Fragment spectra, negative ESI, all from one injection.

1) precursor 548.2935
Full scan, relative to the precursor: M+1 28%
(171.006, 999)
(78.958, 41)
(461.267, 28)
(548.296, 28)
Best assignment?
A weak lead: LPS 20:2, C26H48NO9P, [M-H]-. Eluted at 3.9 min. Energy setting: 30.
Peaks:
  78.958 O3P-
  171.006 C3H8O6P-
  548.296 precursor

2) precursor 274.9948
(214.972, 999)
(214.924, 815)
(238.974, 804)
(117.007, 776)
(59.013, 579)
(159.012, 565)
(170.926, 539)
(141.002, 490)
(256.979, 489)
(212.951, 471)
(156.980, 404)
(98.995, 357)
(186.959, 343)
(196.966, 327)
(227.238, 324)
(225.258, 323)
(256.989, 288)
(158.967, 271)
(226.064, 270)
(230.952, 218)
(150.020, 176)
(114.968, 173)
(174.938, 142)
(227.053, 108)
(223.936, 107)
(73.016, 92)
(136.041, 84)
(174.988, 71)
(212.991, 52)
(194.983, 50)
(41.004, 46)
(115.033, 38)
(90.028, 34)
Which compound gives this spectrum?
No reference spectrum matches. No confident formula. Neutral losses: 2 H2O to 238.974. Low-mass fragments fit 59.013 C2H3O2-. Eluted at 3.9 min. Energy setting: 30.

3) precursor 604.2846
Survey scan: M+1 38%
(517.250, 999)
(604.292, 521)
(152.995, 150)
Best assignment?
Ion formula probably C28H47NO11P-. Another ion of the same compound would help confirm this. Eluted at 4.0 min. Energy setting: 30.

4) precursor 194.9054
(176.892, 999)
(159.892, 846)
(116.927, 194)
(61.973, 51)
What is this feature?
Likely inorganic or metal-containing ion. Eluted at 4.0 min. Energy setting: 30.

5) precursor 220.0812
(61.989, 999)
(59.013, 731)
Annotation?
Ion formula C8H14NO6-; adduct and structure open. This scan alone may not settle the call. The spectrum may be mixed. Eluted at 4.0 min. Energy setting: 30.

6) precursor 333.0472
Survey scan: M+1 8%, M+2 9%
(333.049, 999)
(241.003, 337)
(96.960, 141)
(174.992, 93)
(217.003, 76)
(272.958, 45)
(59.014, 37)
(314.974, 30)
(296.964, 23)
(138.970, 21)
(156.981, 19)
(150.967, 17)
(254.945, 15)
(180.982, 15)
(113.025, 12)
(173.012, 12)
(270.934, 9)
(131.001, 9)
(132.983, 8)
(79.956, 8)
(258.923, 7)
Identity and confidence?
Ion formula probably C9H17O11S-. Eluted at 4.0 min. Energy setting: 30.
Chance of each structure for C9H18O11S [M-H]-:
  6% O=S(=O)(O)C1(O)C(O)C(CO)OC(OCC(O)CO)C1O
  6% O=S(=O)(O)OC1C(O)C(CO)OC(OCC(O)CO)C1O (in silico)
  5% O=S(=O)(O)OC1C(O)C(CO)OC(OC(CO)CO)C1O (in silico)
  83% none of these
Peaks:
  59.014 C2H3O2-
  96.960 HO4S-
  138.970 C2H3O5S-
  156.981 C2H5O6S-
  174.992 C2H7O7S-
  217.003 C4H9O8S-
  241.003 C6H9O8S- (loss of C3H8O3)
  333.049 precursor

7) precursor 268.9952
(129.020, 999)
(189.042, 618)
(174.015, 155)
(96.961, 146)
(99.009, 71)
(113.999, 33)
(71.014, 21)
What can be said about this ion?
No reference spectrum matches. No confident formula. Low-mass fragments fit 129.020 C5H5O4-, 99.009 C4H3O3-. Eluted at 4.0 min. Energy setting: 30.

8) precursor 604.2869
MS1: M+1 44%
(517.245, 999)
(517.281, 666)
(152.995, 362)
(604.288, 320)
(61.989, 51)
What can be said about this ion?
Ion formula probably C28H47NO11P-. Another ion of the same compound would help confirm this. Eluted at 4.1 min. Energy setting: 30.

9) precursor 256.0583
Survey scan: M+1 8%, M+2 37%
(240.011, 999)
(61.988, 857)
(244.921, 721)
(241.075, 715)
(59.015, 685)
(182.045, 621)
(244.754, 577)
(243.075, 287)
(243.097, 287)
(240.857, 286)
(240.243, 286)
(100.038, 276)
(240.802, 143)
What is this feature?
Ion formula C8H15ClNO6-; adduct and structure open. This scan alone may not settle the call. Some main peaks are unassigned, so the spectrum may be mixed. Eluted at 4.1 min. Energy setting: 30.

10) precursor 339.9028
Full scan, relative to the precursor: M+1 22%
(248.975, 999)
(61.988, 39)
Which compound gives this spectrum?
Likely inorganic or metal-containing ion. This scan alone may not settle the call. Eluted at 4.1 min. Energy setting: 30.

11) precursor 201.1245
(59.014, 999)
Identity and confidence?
Ion formula probably C9H17N2O3-. This scan alone may not settle the call. The spectrum may be mixed. Eluted at 4.1 min. Energy setting: 30.
Peaks:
  59.014 C2H3O2-

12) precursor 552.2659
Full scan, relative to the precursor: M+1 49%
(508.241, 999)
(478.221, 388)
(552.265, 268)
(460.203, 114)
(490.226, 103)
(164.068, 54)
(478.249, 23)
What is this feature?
Likely formula C25H39N5O9 ([M-H]-, ion C25H38N5O9-). Eluted at 4.2 min. Energy setting: 30.
Chance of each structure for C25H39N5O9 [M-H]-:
  13% CC(C)CC(NC(=O)C(NC(=O)C(Cc1ccc(O)cc1)NC(=O)C(N)CO)C(C)O)C(=O)NC(C)C(=O)O
  87% none of these
Peaks:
  164.068 C4H10N3O4-
  460.203 C18H30N5O9- (loss of C7H8)
  478.221 C23H32N3O8- (loss of C2H6N2O)
  508.241 C23H34N5O8- (loss of C2H4O)
  552.265 precursor

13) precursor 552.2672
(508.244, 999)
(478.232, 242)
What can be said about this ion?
Ion formula probably C25H38N5O9-. This scan alone may not settle the call. Eluted at 4.2 min. Energy setting: 30.

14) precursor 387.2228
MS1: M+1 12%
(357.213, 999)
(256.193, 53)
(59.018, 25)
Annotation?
Likely formula C17H32N4O6 ([M-H]-, ion C17H31N4O6-). This scan alone may not settle the call. Eluted at 4.2 min. Energy setting: 30.
Peaks:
  357.213 C16H29N4O5- (loss of CH2O)

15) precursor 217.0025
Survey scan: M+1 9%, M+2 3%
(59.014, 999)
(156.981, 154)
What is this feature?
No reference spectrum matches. Ranked ion formulas (unconfirmed): C4H11O6P2-, score 0.46; C5H5N4O4S-, score 0.18. Neutral losses: C2H4O2 to 156.981. Low-mass fragments fit 59.014 C2H3O2-. Eluted at 4.2 min. Energy setting: 30.

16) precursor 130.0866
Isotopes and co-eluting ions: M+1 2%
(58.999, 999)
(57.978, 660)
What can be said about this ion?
Ion formula probably C6H12NO2-. Some main peaks are unassigned, so the spectrum may be mixed. Eluted at 4.2 min. Energy setting: 30.

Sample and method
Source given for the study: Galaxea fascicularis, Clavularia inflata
Acquired on: ABI Sciex 6600 TripleTOF
Preparation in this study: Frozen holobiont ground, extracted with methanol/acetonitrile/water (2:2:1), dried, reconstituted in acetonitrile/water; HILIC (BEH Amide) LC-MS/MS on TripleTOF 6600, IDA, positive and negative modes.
Study design: Two symbiotic corals, the stony coral Galaxea fascicularis and the soft coral Clavularia inflata, were exposed to acute heat stress (33 °C for 72 h) or kept at 27 °C. Whole holobiont metabolomes were compared to identify lineage-specific thermal responses.
Sample metadata: time: 72 h; material: whole coral holobiont; method: HILIC, negative mode; treatment: heat stress (33 °C)
Study: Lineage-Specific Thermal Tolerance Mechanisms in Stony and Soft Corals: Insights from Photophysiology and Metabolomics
